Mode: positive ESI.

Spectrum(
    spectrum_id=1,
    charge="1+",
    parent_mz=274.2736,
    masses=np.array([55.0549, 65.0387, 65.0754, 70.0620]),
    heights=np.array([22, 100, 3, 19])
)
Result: Composition C16H36NO2+; not identified further. This scan alone may not settle the call. Retention time: 10.2 min.
Fragment ions: 55.0549 = C4H7+; 65.0387 = C5H5+

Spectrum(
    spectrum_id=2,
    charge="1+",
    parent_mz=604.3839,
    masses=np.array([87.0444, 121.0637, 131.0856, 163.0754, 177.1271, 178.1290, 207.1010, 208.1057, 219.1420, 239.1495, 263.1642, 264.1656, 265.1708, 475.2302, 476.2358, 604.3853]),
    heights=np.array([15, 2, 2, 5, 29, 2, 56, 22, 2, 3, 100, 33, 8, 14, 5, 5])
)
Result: [M+NH4]+ of C34H50O8, probably Cc1cc(CCC(=O)OCCOCCOCCOC(=O)CCc2cc(C)c(O)c(C(C)(C)C)c2)cc(C(C)(C)C)c1O. Retention time: 10.1 min.
Fragment ions: 87.0444 = C4H7O2+; 163.0754 = C10H11O2+; 177.1271 = C12H17O+ from *Cc1cc(C)c(O)c(C(C)(C)C)c1; 207.1010 = C12H15O3+; 263.1642 = C16H23O3+ from *CCOC(=O)CCc1cc(C)c(O)c(C(C)(C)C)c1; 475.2302 = C26H35O8+ (C8H19N lost); 604.3853 = C34H54NO8+ precursor
Structure candidates for C34H50O8 [M+NH4]+, most likely first: Cc1cc(CCC(=O)OCCOCCOCCOC(=O)CCc2cc(C)c(O)c(C(C)(C)C)c2)cc(C(C)(C)C)c1O, p=0.74; Cc1cc(O)c(C(C)(C)C)cc1CCC(=O)OCCOCCOCCOC(=O)CCc1cc(C(C)(C)C)c(O)cc1C, p=0.05; something else, p=0.21

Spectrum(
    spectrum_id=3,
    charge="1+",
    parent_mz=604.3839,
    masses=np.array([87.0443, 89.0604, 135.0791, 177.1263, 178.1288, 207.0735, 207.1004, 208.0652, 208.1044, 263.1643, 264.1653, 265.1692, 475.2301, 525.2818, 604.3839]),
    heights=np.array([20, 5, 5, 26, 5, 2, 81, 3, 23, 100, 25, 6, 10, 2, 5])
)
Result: [M+NH4]+ of C34H50O8, probably Cc1cc(CCC(=O)OCCOCCOCCOC(=O)CCc2cc(C)c(O)c(C(C)(C)C)c2)cc(C(C)(C)C)c1O. Class: Benzene and substituted derivatives. Retention time: 10.2 min.
Fragment ions: 87.0443 = C4H7O2+; 207.1004 = C12H15O3+; 263.1643 = C16H23O3+ from *CCOC(=O)CCc1cc(C)c(O)c(C(C)(C)C)c1; 475.2301 = C26H35O8+ (C8H19N lost); 604.3839 = C34H54NO8+ precursor
Structure candidates for C34H50O8 [M+NH4]+, most likely first: Cc1cc(CCC(=O)OCCOCCOCCOC(=O)CCc2cc(C)c(O)c(C(C)(C)C)c2)cc(C(C)(C)C)c1O, p=0.73; Cc1cc(O)c(C(C)(C)C)cc1CCC(=O)OCCOCCOCCOC(=O)CCc1cc(C(C)(C)C)c(O)cc1C, p=0.05; something else, p=0.22

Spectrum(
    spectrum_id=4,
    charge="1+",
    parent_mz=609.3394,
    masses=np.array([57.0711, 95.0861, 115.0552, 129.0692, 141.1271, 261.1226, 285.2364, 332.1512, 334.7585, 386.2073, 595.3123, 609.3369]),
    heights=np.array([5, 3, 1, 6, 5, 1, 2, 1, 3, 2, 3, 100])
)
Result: Ion formula probably C34H50NaO8+. This scan alone may not settle the call. Retention time: 10.3 min.
Fragment ions: 95.0861 = C7H11+; 129.0692 = C10H9+; 141.1271 = C9H17O+; 609.3369 = C34H50NaO8+ precursor

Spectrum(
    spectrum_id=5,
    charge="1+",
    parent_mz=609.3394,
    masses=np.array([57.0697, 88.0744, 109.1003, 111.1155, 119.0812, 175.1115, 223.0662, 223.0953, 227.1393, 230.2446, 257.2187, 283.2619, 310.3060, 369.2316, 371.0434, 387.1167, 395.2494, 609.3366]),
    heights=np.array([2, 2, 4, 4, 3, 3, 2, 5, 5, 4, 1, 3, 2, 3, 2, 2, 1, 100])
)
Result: Ion formula probably C34H50NaO8+. This scan alone may not settle the call. Retention time: 10.2 min.

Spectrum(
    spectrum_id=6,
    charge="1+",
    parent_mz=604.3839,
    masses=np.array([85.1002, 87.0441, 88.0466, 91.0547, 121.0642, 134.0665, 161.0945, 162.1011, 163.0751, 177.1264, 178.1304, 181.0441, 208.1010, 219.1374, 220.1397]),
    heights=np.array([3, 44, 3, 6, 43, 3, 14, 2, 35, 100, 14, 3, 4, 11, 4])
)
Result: [M+NH4]+ of C34H50O8, probably Cc1cc(CCC(=O)OCCOCCOCCOC(=O)CCc2cc(C)c(O)c(C(C)(C)C)c2)cc(C(C)(C)C)c1O. Class: Benzene and substituted derivatives. Retention time: 10.3 min.
Fragment ions: 87.0441 = C4H7O2+; 91.0547 = C7H7+ benzyl/tropylium; 121.0642 = C8H9O+; 163.0751 = C10H11O2+; 177.1264 = C12H17O+ from *Cc1cc(C)c(O)c(C(C)(C)C)c1; 219.1374 = C14H19O2+ from *C(=O)CCc1cc(C)c(O)c(C(C)(C)C)c1
Structure candidates for C34H50O8 [M+NH4]+, most likely first: Cc1cc(CCC(=O)OCCOCCOCCOC(=O)CCc2cc(C)c(O)c(C(C)(C)C)c2)cc(C(C)(C)C)c1O, p=0.72; Cc1cc(CCC(=O)OCCOCCOCCOC(=O)CCc2cc(C)c(O)c(C(C)(C)C)c2)cc(CC(C)C)c1O, p=0.03; something else, p=0.25

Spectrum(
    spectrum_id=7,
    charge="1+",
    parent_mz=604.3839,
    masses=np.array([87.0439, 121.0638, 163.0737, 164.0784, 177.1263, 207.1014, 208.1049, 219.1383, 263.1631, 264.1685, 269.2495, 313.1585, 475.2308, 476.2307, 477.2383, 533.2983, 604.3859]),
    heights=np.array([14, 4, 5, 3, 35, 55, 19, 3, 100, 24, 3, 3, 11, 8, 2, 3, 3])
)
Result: [M+NH4]+ of C34H50O8, probably Cc1cc(CCC(=O)OCCOCCOCCOC(=O)CCc2cc(C)c(O)c(C(C)(C)C)c2)cc(C(C)(C)C)c1O. Retention time: 10.3 min.
Fragment ions: 87.0439 = C4H7O2+; 121.0638 = C8H9O+; 177.1263 = C12H17O+ from *Cc1cc(C)c(O)c(C(C)(C)C)c1; 207.1014 = C12H15O3+; 263.1631 = C16H23O3+ from *CCOC(=O)CCc1cc(C)c(O)c(C(C)(C)C)c1; 475.2308 = C26H35O8+ (C8H19N lost); 604.3859 = C34H54NO8+ precursor
Structure candidates for C34H50O8 [M+NH4]+, most likely first: Cc1cc(CCC(=O)OCCOCCOCCOC(=O)CCc2cc(C)c(O)c(C(C)(C)C)c2)cc(C(C)(C)C)c1O, p=0.74; Cc1cc(O)c(C(C)(C)C)cc1CCC(=O)OCCOCCOCCOC(=O)CCc1cc(C(C)(C)C)c(O)cc1C, p=0.05; something else, p=0.21

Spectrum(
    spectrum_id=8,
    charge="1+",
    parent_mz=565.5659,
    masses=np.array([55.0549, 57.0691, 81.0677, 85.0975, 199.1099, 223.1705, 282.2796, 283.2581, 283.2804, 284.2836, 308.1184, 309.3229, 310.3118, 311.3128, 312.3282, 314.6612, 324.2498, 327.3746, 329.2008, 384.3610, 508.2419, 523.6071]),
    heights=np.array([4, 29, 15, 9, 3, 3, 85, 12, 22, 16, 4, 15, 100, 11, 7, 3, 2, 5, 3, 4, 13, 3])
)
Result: Tentatively N-[2-(hexadecanoylamino)ethyl]octadecanamide, CCCCCCCCCCCCCCCCCC(=O)NCCNC(=O)CCCCCCCCCCCCCCC or a related isomer (C36H72N2O2, [M+H]+). This scan alone may not settle the call. Retention time: 10.1 min.
Fragment ions: 55.0549 = C4H7+; 57.0691 = C4H9+; 282.2796 = C18H36NO+; 310.3118 = C20H40NO+; 327.3746 = C21H47N2+
Structure candidates for C36H72N2O2 [M+H]+, most likely first: N-[2-(hexadecanoylamino)ethyl]octadecanamide, CCCCCCCCCCCCCCCCCC(=O)NCCNC(=O)CCCCCCCCCCCCCCC, p=0.69; something else, p=0.31

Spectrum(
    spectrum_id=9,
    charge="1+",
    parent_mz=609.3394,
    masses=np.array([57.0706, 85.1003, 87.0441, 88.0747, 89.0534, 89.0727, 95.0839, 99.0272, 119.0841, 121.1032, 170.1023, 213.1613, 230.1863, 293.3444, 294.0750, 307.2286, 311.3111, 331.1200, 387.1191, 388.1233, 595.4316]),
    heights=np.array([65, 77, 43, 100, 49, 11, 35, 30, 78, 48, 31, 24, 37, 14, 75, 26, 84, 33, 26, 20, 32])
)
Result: Ion formula probably C34H50NaO8+. This scan alone may not settle the call. Retention time: 10.1 min.

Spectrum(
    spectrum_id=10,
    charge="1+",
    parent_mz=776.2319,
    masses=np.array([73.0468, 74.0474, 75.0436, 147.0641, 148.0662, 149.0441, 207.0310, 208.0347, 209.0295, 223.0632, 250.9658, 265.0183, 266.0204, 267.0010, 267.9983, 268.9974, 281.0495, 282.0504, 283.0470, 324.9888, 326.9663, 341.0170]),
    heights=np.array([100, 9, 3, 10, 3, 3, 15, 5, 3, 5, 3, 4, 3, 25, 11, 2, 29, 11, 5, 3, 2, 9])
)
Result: Likely siloxane background ion. Retention time: 10.1 min.

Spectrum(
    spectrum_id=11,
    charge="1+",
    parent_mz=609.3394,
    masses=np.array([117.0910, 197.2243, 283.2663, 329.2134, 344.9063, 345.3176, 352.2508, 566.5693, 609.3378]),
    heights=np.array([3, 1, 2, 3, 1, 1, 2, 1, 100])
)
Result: Ion formula probably C34H50NaO8+. This scan alone may not settle the call. Retention time: 10.2 min.

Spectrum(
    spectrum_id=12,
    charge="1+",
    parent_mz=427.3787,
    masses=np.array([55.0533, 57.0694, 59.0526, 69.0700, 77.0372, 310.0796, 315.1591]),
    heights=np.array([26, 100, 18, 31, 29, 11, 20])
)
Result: Ion formula probably C26H51O4+. Retention time: 10.2 min.
Fragment ions: 55.0533 = C4H7+; 57.0694 = C4H9+; 69.0700 = C5H9+
Structure candidates for C26H50O4 [M+H]+, most likely first: 2-dodecanoyloxyethyl dodecanoate, CCCCCCCCCCCC(=O)OCCOC(=O)CCCCCCCCCCC, p=0.07; bis(6-methylheptyl) decanedioate, CC(C)CCCCCOC(=O)CCCCCCCCC(=O)OCCCCCC(C)C, p=0.05; CCCCCCCCCCCCCCCC(=O)OCCCCCCCC(=O)OCC (in silico), p=0.04; something else, p=0.84

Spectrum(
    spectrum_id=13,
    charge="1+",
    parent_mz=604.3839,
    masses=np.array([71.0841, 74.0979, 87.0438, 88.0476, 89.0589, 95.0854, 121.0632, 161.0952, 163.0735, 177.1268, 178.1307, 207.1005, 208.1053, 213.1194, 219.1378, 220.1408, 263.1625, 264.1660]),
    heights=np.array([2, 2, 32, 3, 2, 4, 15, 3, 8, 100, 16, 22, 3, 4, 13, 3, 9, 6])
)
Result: [M+NH4]+ of C34H50O8, probably Cc1cc(CCC(=O)OCCOCCOCCOC(=O)CCc2cc(C)c(O)c(C(C)(C)C)c2)cc(C(C)(C)C)c1O. Class: Benzene and substituted derivatives. Retention time: 10.2 min.
Fragment ions: 87.0438 = C4H7O2+; 177.1268 = C12H17O+ from *Cc1cc(C)c(O)c(C(C)(C)C)c1; 207.1005 = C12H15O3+; 219.1378 = C14H19O2+ from *C(=O)CCc1cc(C)c(O)c(C(C)(C)C)c1
Structure candidates for C34H50O8 [M+NH4]+, most likely first: Cc1cc(CCC(=O)OCCOCCOCCOC(=O)CCc2cc(C)c(O)c(C(C)(C)C)c2)cc(C(C)(C)C)c1O, p=0.84; something else, p=0.16

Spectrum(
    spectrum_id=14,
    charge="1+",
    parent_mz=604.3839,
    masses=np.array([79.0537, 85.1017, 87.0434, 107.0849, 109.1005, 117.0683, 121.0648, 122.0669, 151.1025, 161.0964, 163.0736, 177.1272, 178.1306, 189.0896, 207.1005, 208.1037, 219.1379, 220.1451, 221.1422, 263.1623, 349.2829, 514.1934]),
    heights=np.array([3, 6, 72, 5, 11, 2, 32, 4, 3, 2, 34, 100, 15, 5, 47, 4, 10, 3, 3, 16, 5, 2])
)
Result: [M+NH4]+ of C34H50O8, probably Cc1cc(CCC(=O)OCCOCCOCCOC(=O)CCc2cc(C)c(O)c(C(C)(C)C)c2)cc(C(C)(C)C)c1O. Class: Benzene and substituted derivatives. Retention time: 10.3 min.
Fragment ions: 85.1017 = C6H13+; 87.0434 = C4H7O2+; 107.0849 = C8H11+; 109.1005 = C8H13+; 121.0648 = C8H9O+; 177.1272 = C12H17O+ from *Cc1cc(C)c(O)c(C(C)(C)C)c1; 207.1005 = C12H15O3+; 219.1379 = C14H19O2+ from *C(=O)CCc1cc(C)c(O)c(C(C)(C)C)c1
Structure candidates for C34H50O8 [M+NH4]+, most likely first: Cc1cc(CCC(=O)OCCOCCOCCOC(=O)CCc2cc(C)c(O)c(C(C)(C)C)c2)cc(C(C)(C)C)c1O, p=0.83; something else, p=0.17

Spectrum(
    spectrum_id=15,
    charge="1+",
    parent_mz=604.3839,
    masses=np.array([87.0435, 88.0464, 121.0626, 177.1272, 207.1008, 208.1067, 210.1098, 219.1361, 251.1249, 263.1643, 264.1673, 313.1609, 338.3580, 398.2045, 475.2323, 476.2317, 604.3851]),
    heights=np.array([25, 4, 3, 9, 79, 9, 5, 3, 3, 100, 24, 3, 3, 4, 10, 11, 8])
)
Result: [M+NH4]+ of C34H50O8, probably Cc1cc(CCC(=O)OCCOCCOCCOC(=O)CCc2cc(C)c(O)c(C(C)(C)C)c2)cc(C(C)(C)C)c1O. Retention time: 10.3 min.
Fragment ions: 87.0435 = C4H7O2+; 177.1272 = C12H17O+ from *Cc1cc(C)c(O)c(C(C)(C)C)c1; 207.1008 = C12H15O3+; 263.1643 = C16H23O3+ from *CCOC(=O)CCc1cc(C)c(O)c(C(C)(C)C)c1; 475.2323 = C26H35O8+ (C8H19N lost); 604.3851 = C34H54NO8+ precursor
Structure candidates for C34H50O8 [M+NH4]+, most likely first: Cc1cc(CCC(=O)OCCOCCOCCOC(=O)CCc2cc(C)c(O)c(C(C)(C)C)c2)cc(C(C)(C)C)c1O, p=0.73; Cc1cc(O)c(C(C)(C)C)cc1CCC(=O)OCCOCCOCCOC(=O)CCc1cc(C(C)(C)C)c(O)cc1C, p=0.05; something else, p=0.22

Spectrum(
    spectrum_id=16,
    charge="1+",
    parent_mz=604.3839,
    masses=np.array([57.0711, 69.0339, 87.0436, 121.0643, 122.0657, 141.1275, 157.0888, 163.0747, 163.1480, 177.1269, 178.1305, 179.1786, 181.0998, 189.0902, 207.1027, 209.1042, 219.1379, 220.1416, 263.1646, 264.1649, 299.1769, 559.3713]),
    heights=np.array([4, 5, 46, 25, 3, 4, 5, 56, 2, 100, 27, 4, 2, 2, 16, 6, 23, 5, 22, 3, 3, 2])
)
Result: [M+NH4]+ of C34H50O8, probably Cc1cc(CCC(=O)OCCOCCOCCOC(=O)CCc2cc(C)c(O)c(C(C)(C)C)c2)cc(C(C)(C)C)c1O. Class: Benzene and substituted derivatives. Retention time: 10.2 min.
Fragment ions: 69.0339 = C4H5O+; 87.0436 = C4H7O2+; 121.0643 = C8H9O+; 163.0747 = C10H11O2+; 177.1269 = C12H17O+ from *Cc1cc(C)c(O)c(C(C)(C)C)c1; 179.1786 = C13H23+; 219.1379 = C14H19O2+ from *C(=O)CCc1cc(C)c(O)c(C(C)(C)C)c1; 263.1646 = C16H23O3+ from *CCOC(=O)CCc1cc(C)c(O)c(C(C)(C)C)c1
Structure candidates for C34H50O8 [M+NH4]+, most likely first: Cc1cc(CCC(=O)OCCOCCOCCOC(=O)CCc2cc(C)c(O)c(C(C)(C)C)c2)cc(C(C)(C)C)c1O, p=0.83; something else, p=0.17

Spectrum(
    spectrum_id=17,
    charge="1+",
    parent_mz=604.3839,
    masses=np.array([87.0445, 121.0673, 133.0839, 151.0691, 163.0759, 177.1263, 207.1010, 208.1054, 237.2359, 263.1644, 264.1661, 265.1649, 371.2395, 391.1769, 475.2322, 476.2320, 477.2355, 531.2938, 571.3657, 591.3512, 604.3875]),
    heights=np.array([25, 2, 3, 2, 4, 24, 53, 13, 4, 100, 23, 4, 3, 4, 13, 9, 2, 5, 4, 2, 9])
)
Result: [M+NH4]+ of C34H50O8, probably Cc1cc(CCC(=O)OCCOCCOCCOC(=O)CCc2cc(C)c(O)c(C(C)(C)C)c2)cc(C(C)(C)C)c1O. Class: Benzene and substituted derivatives. Retention time: 10.1 min.
Fragment ions: 87.0445 = C4H7O2+; 177.1263 = C12H17O+ from *Cc1cc(C)c(O)c(C(C)(C)C)c1; 207.1010 = C12H15O3+; 263.1644 = C16H23O3+ from *CCOC(=O)CCc1cc(C)c(O)c(C(C)(C)C)c1; 391.1769 = C21H27O7+; 475.2322 = C26H35O8+ (C8H19N lost); 531.2938 = C30H43O8+ (C4H11N lost); 604.3875 = C34H54NO8+ precursor
Structure candidates for C34H50O8 [M+NH4]+, most likely first: Cc1cc(CCC(=O)OCCOCCOCCOC(=O)CCc2cc(C)c(O)c(C(C)(C)C)c2)cc(C(C)(C)C)c1O, p=0.73; Cc1cc(O)c(C(C)(C)C)cc1CCC(=O)OCCOCCOCCOC(=O)CCc1cc(C(C)(C)C)c(O)cc1C, p=0.05; something else, p=0.22

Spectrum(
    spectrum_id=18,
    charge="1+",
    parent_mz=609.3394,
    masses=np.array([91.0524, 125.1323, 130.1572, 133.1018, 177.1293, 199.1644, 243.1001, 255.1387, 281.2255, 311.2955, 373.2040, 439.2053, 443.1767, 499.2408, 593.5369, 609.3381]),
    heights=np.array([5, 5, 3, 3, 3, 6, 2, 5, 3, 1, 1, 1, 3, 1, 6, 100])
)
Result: Ion formula probably C34H50NaO8+. This scan alone may not settle the call. Retention time: 10.2 min.

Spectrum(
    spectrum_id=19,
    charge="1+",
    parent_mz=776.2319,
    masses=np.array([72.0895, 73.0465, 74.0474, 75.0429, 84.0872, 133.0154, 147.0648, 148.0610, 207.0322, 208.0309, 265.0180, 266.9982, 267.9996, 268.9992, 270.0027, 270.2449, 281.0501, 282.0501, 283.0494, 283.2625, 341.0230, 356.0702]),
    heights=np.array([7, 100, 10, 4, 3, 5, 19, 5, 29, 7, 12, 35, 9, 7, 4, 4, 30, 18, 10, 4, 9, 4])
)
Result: Likely siloxane background ion. Retention time: 10.1 min.

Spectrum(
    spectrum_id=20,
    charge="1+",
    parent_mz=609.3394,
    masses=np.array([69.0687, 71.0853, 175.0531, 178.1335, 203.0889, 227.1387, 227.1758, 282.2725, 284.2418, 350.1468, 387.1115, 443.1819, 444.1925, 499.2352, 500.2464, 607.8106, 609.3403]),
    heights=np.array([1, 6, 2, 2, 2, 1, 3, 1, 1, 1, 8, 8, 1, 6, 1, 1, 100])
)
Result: Ion formula probably C34H50NaO8+. This scan alone may not settle the call. Retention time: 10.1 min.

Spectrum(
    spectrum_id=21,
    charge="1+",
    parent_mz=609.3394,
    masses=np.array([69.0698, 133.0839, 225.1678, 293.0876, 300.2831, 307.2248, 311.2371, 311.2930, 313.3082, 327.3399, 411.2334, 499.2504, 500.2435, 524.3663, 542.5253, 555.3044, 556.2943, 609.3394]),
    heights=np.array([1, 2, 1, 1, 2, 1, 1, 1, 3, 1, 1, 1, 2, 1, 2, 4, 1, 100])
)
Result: Ion formula probably C34H50NaO8+. This scan alone may not settle the call. Retention time: 10.1 min.

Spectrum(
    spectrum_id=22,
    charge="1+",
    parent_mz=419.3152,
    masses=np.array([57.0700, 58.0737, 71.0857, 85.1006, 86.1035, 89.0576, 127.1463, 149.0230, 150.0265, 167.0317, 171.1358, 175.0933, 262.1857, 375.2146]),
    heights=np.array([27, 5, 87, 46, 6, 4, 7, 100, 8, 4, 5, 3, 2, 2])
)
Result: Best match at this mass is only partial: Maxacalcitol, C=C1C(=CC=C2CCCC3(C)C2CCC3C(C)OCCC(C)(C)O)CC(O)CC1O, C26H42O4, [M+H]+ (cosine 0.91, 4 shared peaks). Formula candidates: C26H43O4+, score 0.83. Top candidate: [M+H]+ of C26H42O4. If C26H43O4+: peaks explained: 149.0230 C8H5O3+, 85.1006 C6H13+, 71.0857 C5H11+, 57.0700 C4H9+. Retention time: 10.2 min.

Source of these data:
Organism: Tunicata
Instrument: 6545 Q-TOF LC/MS
Study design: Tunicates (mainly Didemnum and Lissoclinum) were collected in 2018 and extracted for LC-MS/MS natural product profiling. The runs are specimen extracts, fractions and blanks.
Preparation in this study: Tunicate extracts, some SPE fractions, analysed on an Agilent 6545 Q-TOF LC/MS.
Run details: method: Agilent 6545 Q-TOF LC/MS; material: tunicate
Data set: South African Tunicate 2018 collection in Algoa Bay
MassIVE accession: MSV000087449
